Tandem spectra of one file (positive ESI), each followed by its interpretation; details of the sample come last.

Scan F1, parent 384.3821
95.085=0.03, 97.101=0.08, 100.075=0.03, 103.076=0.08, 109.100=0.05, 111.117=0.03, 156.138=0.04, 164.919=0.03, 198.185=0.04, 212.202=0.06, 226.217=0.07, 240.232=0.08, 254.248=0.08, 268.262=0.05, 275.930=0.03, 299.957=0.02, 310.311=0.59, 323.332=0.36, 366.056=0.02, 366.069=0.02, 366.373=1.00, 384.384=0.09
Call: Neutral losses: H2O to 366.373. Peaks explained: 366.373 C24H48NO+, 323.332 C22H43O+, 310.311 C20H40NO+. A weak lead: NAE 22:0, C24H49NO2, [M+H]+. It comes off at 41.1 min.

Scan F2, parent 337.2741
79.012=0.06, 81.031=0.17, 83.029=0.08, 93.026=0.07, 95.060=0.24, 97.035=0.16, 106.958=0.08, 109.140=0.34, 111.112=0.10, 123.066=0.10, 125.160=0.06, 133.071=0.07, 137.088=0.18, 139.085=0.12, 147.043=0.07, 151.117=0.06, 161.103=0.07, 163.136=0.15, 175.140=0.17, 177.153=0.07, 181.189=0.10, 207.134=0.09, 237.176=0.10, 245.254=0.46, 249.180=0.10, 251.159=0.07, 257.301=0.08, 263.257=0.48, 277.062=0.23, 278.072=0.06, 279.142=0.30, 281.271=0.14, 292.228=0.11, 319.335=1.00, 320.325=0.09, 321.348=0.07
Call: The ion is C21H37O3+. This scan alone may not settle the call. Some main peaks are unassigned, so the spectrum may be mixed. It comes off at 43.5 min.

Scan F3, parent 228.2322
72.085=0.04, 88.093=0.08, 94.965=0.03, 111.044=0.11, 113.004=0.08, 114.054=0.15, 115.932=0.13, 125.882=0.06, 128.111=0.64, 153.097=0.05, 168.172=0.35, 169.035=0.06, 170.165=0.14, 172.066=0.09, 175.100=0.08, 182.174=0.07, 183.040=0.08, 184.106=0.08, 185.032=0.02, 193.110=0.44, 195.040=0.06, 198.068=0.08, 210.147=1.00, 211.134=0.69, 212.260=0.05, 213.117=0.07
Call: Tentative composition C14H30NO+. Some main peaks are unassigned, so the spectrum may be mixed. It comes off at 46.4 min.

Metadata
Species: Homo sapiens
Acquired on: LTQ Orbitrap Velos
Time: 12 hours
Material: Calu-3 2B4 cells
Method: lipidomics, positive mode
Treatment: mock infection
Data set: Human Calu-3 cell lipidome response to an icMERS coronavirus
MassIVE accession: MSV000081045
